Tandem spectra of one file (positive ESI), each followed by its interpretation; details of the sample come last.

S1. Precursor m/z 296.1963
55.0546 5 C4H7+
70.0653 32 C4H8N+
72.0449 5 C3H6NO+
72.0808 9 C4H10N+
82.0651 7 C5H8N+
84.0808 14 C5H10N+
86.0965 6 C5H12N+
112.0757 5 C6H10NO+
114.0912 37 C6H12NO+
120.0806 17 C8H10N+
122.0601 7 C7H8NO+
122.0708 6 C6H8N3+
150.0775 70
166.0861 24 C9H12NO2+
180.0668 5
183.1113 4
197.0902 9
278.1485 6
278.1835 5
296.1962 100 C15H26N3O3+ precursor
Assignment: Tentative composition C15H26N3O3+. Another ion of the same compound would help confirm this. Observed at 47 s.

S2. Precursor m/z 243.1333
55.0546 17 C4H7+
70.0654 22 C4H8N+
72.0809 10 C4H10N+
81.0334 12 C5H5O+
82.0652 8 C5H8N+
83.0492 8 C5H7O+
84.0445 9 C4H6NO+
84.0808 63 C5H10N+
86.0964 25 C5H12N+
97.0284 8 C5H5O2+
100.0756 11 C5H10NO+
101.0596 29 C5H9O2+
116.0706 11 C5H10NO2+
124.0391 35 C6H6NO2+
126.0545 9 C6H8NO2+
128.1069 12 C7H14NO+
129.1018 14 C6H13N2O+
134.0960 12 C9H12N+
142.0498 8 C6H8NO3+
162.0910 16 C10H12NO+ (loss of CH7NO3)
180.0658 12 C9H10NO3+ (loss of C2H9NO)
180.1011 22 C10H14NO2+ (loss of CH5NO2)
198.1121 66 C10H16NO3+ (loss of CH3NO)
206.0804 16
224.0914 100
225.0945 27
225.1237 12 C11H17N2O3+ (loss of H2O)
243.1354 39 C11H19N2O4+ precursor
Assignment: Ion C11H19N2O4+, likely [M+H]+ of C11H18N2O4; structure open. Class: Carboxylic acids and derivatives. Observed at 26 s.

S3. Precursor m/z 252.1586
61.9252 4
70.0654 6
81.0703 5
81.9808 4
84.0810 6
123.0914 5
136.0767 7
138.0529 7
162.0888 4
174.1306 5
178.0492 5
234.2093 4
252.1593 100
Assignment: Tentative composition C14H22NO3+. A better scan would help confirm this. Observed at 69 s.

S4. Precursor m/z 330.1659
59.0608 13 C2H7N2+
70.0653 33 C4H8N+
72.0810 12 C4H10N+
84.0808 34 C5H10N+
86.0964 9 C5H12N+
97.0759 8 C5H9N2+
111.0438 7 C6H7O2+
116.0704 13 C5H10NO2+
128.0711 6 C6H10NO2+
129.1020 27 C6H13N2O+
130.0859 8 C6H12NO2+
148.0756 11 C9H10NO+
149.0596 27 C9H9O2+
150.0911 12 C9H12NO+
151.0753 28 C9H11O2+
166.0860 7 C9H12NO2+
168.1017 28 C9H14NO2+
194.0810 14 C10H12NO3+
195.0647 26 C10H11O4+
209.1281 29 C11H17N2O2+
210.1125 19 C11H16NO3+
236.0912 7 C12H14NO4+ (loss of C2H10N2O2)
253.1179 29 C12H17N2O4+ (loss of C2H7NO2)
254.1007 11
271.1284 15 C12H19N2O5+ (loss of C2H5NO)
312.1514 7
313.1416 8
330.1672 100 C14H24N3O6+ precursor
Assignment: Tentative composition C14H24N3O6+. A better scan would help confirm this. Observed at 22 s.
Possible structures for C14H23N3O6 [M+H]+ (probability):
  Asp-Pro-Val, CC(C)C(NC(=O)C1CCCN1C(=O)C(N)CC(=O)O)C(=O)O, p=0.41
  other, p=0.59

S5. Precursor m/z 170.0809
56.0497 7 C3H6N+
56.9652 3
70.0654 34 C4H8N+
72.0444 14 C3H6NO+ (loss of C5H6O2)
72.0809 15 C4H10N+ (loss of C4H2O3)
84.0808 7 C5H10N+ (loss of C3H2O3)
86.0964 35 C5H12N+ (loss of C3O3)
89.0708 13
96.0443 4 C5H6NO+ (loss of C3H6O2)
96.0810 14 C6H10N+ (loss of C2H2O3)
106.0650 7 C7H8N+ (loss of CH2O2 + H2O)
109.0758 21
110.0599 9 C6H8NO+ (loss of C2H4O2)
114.0912 7 C6H12NO+ (loss of C2O2)
121.0762 7
124.0755 58 C7H10NO+ (loss of CH2O2)
125.0707 10
126.0549 3 C6H8NO2+ (loss of C2H4O)
128.9505 37
133.0759 7
142.0862 19 C7H12NO2+ (loss of CO)
143.1177 4
146.9611 24
151.0865 41
151.1224 13
152.0706 25 C8H10NO2+ (loss of H2O)
152.0897 4
170.0810 100 C8H12NO3+ precursor
Assignment: Ion C8H12NO3+, likely [M+H]+ of C8H11NO3; structure open. Observed at 36 s.

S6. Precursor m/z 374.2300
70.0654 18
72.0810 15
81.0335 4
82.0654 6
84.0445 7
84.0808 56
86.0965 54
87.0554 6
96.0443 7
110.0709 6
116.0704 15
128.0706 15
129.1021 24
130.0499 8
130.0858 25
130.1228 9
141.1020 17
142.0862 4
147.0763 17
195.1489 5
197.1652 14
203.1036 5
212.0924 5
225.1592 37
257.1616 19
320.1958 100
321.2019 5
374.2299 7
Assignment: Small ions: 147.0763 C5H11N2O3+, 141.1020 C7H13N2O+, 130.1228 C7H16NO+, 130.0499 C5H8NO3+, 129.1021 C6H13N2O+, 128.0706 C6H10NO2+, 116.0704 C5H10NO2+, 110.0709 C5H8N3+, 96.0443 C5H6NO+, 87.0554 C3H7N2O+, 86.0965 C5H12N+, 84.0808 C5H10N+, 84.0445 C4H6NO+, 82.0654 C5H8N+, 72.0810 C4H10N+, 70.0654 C4H8N+. Possible markers: 86.0965 (leucine or isoleucine immonium), 84.0808 (lysine or pipecolate immonium), 70.0654 (proline immonium). Observed at 39 s.

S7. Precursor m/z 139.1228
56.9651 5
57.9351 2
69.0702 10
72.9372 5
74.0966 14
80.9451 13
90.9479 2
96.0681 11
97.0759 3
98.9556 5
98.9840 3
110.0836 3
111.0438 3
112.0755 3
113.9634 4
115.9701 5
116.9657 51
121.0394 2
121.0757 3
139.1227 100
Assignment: Tentative composition C8H15N2+. Another ion of the same compound would help confirm this. Observed at 47 s.

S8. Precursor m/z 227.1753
86.0964 100 C5H12N+
162.0557 16
199.1800 5 C11H23N2O+ (loss of CO)
Assignment: Tentative composition C12H23N2O2+. Observed at 96 s.
Possible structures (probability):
  Cyclo(L-leucyl-leucyl), CC(C)CC1NC(=O)C(CC(C)C)NC1=O as [M+H]+, p=0.07
  Leucylleucine, CC(C)CC(N)C(=O)NC(CC(C)C)C(=O)O as [M+H-H2O]+, p=0.05
  other, p=0.88

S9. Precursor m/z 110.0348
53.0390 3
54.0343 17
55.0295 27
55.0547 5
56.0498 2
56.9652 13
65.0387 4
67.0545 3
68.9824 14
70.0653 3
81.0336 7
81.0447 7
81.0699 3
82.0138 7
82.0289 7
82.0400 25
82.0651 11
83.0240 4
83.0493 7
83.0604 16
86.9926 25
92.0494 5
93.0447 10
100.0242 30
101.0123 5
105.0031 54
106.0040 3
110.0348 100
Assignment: Ion formula C4H4N3O+; adduct and structure open. Possibly formed in the source. Observed at 23 s.

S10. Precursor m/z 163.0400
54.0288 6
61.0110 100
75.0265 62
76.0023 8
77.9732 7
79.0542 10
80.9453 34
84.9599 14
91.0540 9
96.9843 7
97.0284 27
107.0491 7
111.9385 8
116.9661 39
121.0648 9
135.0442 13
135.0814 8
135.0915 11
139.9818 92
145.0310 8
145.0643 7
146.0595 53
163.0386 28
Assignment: Losses from the precursor: CO to 135.0442. Small ions: 107.0491 C7H7O+, 97.0284 C5H5O2+, 91.0540 C7H7+. Observed at 74 s.

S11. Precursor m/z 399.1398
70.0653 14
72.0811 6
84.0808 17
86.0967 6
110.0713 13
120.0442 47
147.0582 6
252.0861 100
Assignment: Small ions: 110.0713 C5H8N3+, 86.0967 C5H12N+, 84.0808 C5H10N+, 72.0811 C4H10N+, 70.0653 C4H8N+. Possible markers: 84.0808 (lysine or pipecolate immonium). Observed at 33 s.

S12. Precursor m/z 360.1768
59.0608 12 C2H7N2+
70.0654 30 C4H8N+
72.0810 14 C4H10N+
74.0602 27 C3H8NO+
84.0808 37 C5H10N+
86.0601 18 C4H8NO+
86.0964 13 C5H12N+
104.0705 19 C4H10NO2+
108.0806 13 C7H10N+
129.1020 24 C6H13N2O+
130.0859 14 C6H12NO2+
134.0599 82 C8H8NO+
135.0438 14 C8H7O2+
136.0756 57 C8H10NO+
152.0703 12 C8H10NO2+
162.0548 25 C9H8NO2+
178.0858 23 C10H12NO2+
180.0653 100 C9H10NO3+
222.0760 35
239.1026 12 C11H15N2O4+
280.1282 13 C13H18N3O4+ (loss of C2H8O3)
281.1127 18 C13H17N2O5+ (loss of C2H9NO2)
302.1227 11 C13H20NO7+ (loss of C2H6N2)
307.1272 11
325.1393 22 C15H21N2O6+ (loss of H2O + NH3)
342.1661 18 C15H24N3O6+ (loss of H2O)
343.1500 13 C15H23N2O7+ (loss of NH3)
360.1759 66 C15H26N3O7+ precursor
Assignment: Tentative composition C15H26N3O7+. The call may need more than this one scan. Observed at 19 s.

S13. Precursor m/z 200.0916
55.0547 5 C4H7+
57.0704 7 C4H9+
70.0653 22 C4H8N+
72.0446 7 C3H6NO+
72.0810 30 C4H10N+
74.0966 100
84.0809 26 C5H10N+
86.0965 38 C5H12N+
89.0708 7
98.0599 25 C5H8NO+
99.0432 6 C5H7O2+
100.0755 26 C5H10NO+
126.0913 14 C7H12NO+ (loss of C2H2O3)
154.0862 96 C8H12NO2+ (loss of CH2O2)
154.1230 7
155.9750 6
176.9808 14
177.9555 13
200.0918 8 C9H14NO4+ precursor
Assignment: Ion formula C9H14NO4+; adduct and structure open. Observed at 51 s.
Possible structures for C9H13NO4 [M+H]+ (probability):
  1-(2-oxopropanoyl)piperidine-2-carboxylic acid, CC(=O)C(=O)N1CCCCC1C(=O)O, p=0.24
  1-(2-oxobutanoyl)pyrrolidine-2-carboxylic acid, CCC(=O)C(=O)N1CCCC1C(=O)O, p=0.06
  other, p=0.70

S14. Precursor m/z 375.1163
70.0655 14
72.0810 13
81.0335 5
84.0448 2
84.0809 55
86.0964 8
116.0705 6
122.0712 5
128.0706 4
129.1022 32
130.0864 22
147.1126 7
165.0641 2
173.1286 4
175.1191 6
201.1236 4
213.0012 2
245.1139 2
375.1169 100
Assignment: Small ions: 173.1286 C8H17N2O2+, 147.1126 C6H15N2O2+, 130.0864 C6H12NO2+, 129.1022 C6H13N2O+, 128.0706 C6H10NO2+, 122.0712 C6H8N3+, 116.0705 C5H10NO2+, 86.0964 C5H12N+, 84.0809 C5H10N+, 81.0335 C5H5O+, 72.0810 C4H10N+, 70.0655 C4H8N+. Possible markers: 84.0809 (lysine or pipecolate immonium), 70.0655 (proline immonium). Observed at 17 s.

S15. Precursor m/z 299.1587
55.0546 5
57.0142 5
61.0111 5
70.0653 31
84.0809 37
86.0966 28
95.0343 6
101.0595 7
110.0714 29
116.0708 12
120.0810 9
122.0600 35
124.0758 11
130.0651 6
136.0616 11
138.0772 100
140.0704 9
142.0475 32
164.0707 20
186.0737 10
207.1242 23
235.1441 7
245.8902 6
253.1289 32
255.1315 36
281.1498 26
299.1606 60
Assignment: Small ions: 140.0704 C7H10NO2+, 138.0772 C5H8N5+, 136.0616 C5H6N5+, 130.0651 C9H8N+, 124.0758 C7H10NO+, 122.0600 C7H8NO+, 120.0810 C8H10N+, 116.0708 C5H10NO2+, 110.0714 C5H8N3+, 101.0595 C5H9O2+, 86.0966 C5H12N+, 84.0809 C5H10N+, 70.0653 C4H8N+, 55.0546 C4H7+. Possible markers: 110.0714 (histidine immonium), 86.0966 (leucine or isoleucine immonium), 84.0809 (lysine or pipecolate immonium). Observed at 45 s.

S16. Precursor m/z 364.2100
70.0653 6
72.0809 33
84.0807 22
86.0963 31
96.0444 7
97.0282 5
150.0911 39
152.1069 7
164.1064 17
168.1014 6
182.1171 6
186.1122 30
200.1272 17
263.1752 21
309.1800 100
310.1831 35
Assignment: Small ions: 152.1069 C9H14NO+, 150.0911 C9H12NO+, 96.0444 C5H6NO+, 86.0963 C5H12N+, 84.0807 C5H10N+, 72.0809 C4H10N+, 70.0653 C4H8N+. Possible markers: 86.0963 (leucine or isoleucine immonium), 84.0807 (lysine or pipecolate immonium). Observed at 66 s.

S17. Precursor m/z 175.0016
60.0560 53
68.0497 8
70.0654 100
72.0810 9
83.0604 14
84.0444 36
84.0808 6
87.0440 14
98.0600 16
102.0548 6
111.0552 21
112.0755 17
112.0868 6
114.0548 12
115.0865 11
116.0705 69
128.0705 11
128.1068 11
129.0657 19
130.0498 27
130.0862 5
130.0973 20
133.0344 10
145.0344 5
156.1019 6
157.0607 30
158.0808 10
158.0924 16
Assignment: No annotation. Observed at 18 s.

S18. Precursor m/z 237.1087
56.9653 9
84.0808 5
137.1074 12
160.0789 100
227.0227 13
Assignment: Ranked ion formulas (unconfirmed): C9H21N2OS2+ (score 0.38, explains 52%). Observed at 89 s.

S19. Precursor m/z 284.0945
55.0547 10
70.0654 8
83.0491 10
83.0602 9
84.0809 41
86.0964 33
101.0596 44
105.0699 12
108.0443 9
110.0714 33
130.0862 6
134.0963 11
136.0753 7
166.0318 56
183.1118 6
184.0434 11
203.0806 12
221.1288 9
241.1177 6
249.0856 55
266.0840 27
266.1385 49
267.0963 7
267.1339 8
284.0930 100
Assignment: Losses from the precursor: H2O to 266.0840. Small ions: 136.0753 C8H10NO+, 134.0963 C9H12N+, 130.0862 C6H12NO2+, 108.0443 C6H6NO+, 105.0699 C8H9+, 101.0596 C5H9O2+, 86.0964 C5H12N+, 84.0809 C5H10N+, 83.0602 C4H7N2+, 83.0491 C5H7O+, 70.0654 C4H8N+, 55.0547 C4H7+. Possible markers: 86.0964 (leucine or isoleucine immonium), 84.0809 (lysine or pipecolate immonium). Observed at 43 s.

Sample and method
Species: Mus musculus
MS platform: Q Exactive
Study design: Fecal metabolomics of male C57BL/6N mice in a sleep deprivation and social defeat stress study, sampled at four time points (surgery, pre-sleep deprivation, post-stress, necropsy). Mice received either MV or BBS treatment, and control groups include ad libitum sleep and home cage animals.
Time: post stress
Treatment: MV
Extract: methanol-water (1:1)
Latitude and longitude as deposited: 42.06 N, 87.67 W
Method: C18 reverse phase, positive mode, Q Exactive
Material: stool
Strain: C57BL/6N
Sleep: sleep deprivation
Dataset: ONR Primary - Stool
Tags: sleep, GNPS, ONR, Stool, Metabolomics
